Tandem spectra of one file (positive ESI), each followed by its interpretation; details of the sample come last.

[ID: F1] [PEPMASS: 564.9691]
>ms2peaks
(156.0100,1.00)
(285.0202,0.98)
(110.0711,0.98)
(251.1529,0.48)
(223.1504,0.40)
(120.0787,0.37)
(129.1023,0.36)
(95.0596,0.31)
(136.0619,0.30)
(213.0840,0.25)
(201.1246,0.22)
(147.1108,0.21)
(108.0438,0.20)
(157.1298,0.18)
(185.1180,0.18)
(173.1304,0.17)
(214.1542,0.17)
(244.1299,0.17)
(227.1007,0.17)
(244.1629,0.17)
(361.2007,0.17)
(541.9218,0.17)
By mass alone: 129.1023 C6H13N2O+, 95.0596 C5H7N2+. Retention 208 s.

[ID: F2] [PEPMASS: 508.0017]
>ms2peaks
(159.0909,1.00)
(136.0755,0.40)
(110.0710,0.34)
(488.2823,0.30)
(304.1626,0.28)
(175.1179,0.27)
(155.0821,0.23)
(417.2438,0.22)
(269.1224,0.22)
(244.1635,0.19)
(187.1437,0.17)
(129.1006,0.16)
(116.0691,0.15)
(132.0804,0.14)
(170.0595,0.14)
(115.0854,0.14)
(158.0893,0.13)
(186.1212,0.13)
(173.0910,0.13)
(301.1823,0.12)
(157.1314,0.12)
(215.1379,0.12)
By mass alone: 159.0909 C10H11N2+, 132.0804 C9H10N+, 116.0691 C5H10NO2+, 115.0854 C5H11N2O+. Often a marker: 159.0909 (tryptophan immonium); isomers are possible. Retention 221 s.

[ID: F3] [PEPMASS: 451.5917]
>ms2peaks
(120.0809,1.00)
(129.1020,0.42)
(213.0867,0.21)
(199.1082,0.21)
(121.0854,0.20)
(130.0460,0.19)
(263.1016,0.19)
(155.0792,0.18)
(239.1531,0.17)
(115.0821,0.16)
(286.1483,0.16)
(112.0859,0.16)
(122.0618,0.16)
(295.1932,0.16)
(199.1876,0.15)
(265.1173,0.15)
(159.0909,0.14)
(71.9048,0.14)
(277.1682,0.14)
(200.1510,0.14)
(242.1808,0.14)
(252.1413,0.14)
By mass alone: 159.0909 C10H11N2+, 120.0809 C8H10N+. Often a marker: 120.0809 (phenylalanine immonium); isomers are possible. Retention 238 s.

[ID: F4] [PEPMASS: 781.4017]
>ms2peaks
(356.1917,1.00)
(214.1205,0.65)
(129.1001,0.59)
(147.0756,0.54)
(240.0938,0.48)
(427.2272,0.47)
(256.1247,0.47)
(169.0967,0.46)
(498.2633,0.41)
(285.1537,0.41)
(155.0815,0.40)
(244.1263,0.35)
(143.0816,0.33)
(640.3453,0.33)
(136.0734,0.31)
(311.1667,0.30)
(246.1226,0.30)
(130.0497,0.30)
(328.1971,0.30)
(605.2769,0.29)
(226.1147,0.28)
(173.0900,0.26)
By mass alone: 147.0756 C5H11N2O3+, 130.0497 C5H8NO3+. Retention 270 s.

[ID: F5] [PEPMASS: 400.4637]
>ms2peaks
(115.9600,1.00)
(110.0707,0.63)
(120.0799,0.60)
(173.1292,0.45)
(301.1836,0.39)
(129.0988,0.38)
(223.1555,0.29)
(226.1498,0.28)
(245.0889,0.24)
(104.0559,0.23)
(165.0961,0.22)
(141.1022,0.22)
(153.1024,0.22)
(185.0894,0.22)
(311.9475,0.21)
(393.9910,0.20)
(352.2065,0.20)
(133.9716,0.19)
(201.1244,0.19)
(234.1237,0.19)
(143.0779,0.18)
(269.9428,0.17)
By mass alone: 153.1024 C8H13N2O+, 141.1022 C7H13N2O+, 120.0799 C8H10N+. Often a marker: 120.0799 (phenylalanine immonium); isomers are possible. Retention 271 s.

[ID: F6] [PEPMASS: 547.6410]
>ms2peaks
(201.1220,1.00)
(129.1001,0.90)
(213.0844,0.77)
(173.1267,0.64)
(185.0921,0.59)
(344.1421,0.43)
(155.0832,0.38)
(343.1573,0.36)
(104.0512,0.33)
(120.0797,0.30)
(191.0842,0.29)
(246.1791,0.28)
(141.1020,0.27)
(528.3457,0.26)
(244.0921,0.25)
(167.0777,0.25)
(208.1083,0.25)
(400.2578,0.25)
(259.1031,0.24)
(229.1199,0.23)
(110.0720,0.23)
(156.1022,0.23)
By mass alone: 156.1022 C8H14NO2+. Retention 288 s.

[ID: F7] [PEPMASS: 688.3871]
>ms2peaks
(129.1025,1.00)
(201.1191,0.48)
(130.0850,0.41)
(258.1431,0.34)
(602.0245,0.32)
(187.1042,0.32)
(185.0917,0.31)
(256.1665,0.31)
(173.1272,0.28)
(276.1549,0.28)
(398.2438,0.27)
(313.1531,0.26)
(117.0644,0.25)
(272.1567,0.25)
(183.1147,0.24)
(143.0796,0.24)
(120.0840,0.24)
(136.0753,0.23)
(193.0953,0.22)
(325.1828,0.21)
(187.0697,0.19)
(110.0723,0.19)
By mass alone: 129.1025 C6H13N2O+, 117.0644 C4H9N2O2+. Retention 305 s.

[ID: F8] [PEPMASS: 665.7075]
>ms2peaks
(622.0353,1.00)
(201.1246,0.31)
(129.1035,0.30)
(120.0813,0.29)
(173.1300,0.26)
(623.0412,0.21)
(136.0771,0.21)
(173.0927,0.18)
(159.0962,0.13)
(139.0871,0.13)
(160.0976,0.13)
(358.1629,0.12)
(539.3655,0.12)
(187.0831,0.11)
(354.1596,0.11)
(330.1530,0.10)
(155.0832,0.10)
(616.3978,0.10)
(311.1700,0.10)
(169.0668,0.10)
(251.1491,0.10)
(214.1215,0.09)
By mass alone: 139.0871 C7H11N2O+, 120.0813 C8H10N+. Often a marker: 120.0813 (phenylalanine immonium); isomers are possible. Retention 325 s.

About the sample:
Organism or sample type: Homo sapiens
Instrument: maXis
This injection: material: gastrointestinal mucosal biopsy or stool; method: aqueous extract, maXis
Title: Human dataset
